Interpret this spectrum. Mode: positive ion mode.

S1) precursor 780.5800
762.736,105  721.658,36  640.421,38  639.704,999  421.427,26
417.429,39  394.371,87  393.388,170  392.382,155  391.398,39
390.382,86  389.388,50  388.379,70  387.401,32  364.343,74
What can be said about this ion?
Tentative composition C45H81NO7P+. The selected precursor is its M+2 isotope peak. RT = 3643 s

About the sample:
Organism or sample type: Homo sapiens
Mass spectrometer: LTQ Orbitrap Velos
Material: primary lung fibroblasts
Time: 12 h
Method: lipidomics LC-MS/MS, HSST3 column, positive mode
Treatment: mock infection (control)
Project: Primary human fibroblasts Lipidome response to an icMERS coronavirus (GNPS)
